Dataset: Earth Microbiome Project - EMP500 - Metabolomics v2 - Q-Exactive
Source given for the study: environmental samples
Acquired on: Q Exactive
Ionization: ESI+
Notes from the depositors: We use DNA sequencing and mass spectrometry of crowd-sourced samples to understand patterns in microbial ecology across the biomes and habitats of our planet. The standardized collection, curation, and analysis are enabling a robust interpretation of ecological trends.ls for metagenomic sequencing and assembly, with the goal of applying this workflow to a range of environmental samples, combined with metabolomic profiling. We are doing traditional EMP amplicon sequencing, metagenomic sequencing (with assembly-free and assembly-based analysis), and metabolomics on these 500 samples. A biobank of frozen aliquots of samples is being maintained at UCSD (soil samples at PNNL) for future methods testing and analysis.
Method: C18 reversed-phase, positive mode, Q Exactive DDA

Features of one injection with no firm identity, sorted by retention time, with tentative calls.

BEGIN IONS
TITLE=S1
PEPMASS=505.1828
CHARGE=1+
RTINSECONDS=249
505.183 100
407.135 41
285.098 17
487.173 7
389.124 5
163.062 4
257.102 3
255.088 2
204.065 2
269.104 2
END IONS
Precursor loses H2O to 487.173.

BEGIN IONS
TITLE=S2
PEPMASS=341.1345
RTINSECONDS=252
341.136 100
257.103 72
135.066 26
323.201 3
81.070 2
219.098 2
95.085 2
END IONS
Likely formula C16H16N6O3 ([M+H]+, ion C16H17N6O3+).
Possible structures for C16H16N6O3 [M+H]+ (probability): clathridimine, CN1C(=N)NC(=Nc2nc(Cc3ccc4c(c3)OCO4)cn2C)C1=O (0.13); Cc1noc(CNc2ncc(Cc3ccc4c(c3)OCO4)c(N)n2)n1 (in silico) (0.05); not listed (0.82)

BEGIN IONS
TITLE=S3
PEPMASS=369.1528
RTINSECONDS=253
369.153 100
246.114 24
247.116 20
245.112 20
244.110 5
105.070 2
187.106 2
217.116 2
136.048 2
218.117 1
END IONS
Fragments with one fitting formula: 105.070 C8H9+.

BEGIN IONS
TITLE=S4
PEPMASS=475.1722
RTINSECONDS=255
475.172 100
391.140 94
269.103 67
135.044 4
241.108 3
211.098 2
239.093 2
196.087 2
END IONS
Not annotated.

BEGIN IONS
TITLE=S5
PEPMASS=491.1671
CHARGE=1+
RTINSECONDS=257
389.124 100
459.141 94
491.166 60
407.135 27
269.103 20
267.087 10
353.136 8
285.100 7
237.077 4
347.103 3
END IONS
Precursor loses CH4O to 459.141.

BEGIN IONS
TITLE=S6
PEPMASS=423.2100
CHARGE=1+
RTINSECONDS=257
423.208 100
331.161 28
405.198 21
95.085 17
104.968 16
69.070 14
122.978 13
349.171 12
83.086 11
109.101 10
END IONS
Precursor loses H2O to 405.198. Fragments with one fitting formula: 109.101 C8H13+, 95.085 C7H11+, 83.086 C6H11+, 69.070 C5H9+.

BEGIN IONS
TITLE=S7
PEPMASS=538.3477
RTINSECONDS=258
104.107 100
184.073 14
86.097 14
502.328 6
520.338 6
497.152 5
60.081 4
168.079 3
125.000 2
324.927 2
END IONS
Likely the lipid LPC 18:1;O (C26H52NO8P, [M+H]+).

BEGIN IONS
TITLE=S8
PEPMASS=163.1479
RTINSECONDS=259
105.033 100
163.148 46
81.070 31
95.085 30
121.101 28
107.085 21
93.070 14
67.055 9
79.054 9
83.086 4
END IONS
Assigned ions: 107.085 C8H11+, 95.085 C7H11+, 93.070 C7H9+, 81.070 C6H9+. Composition C12H19+; not identified further.
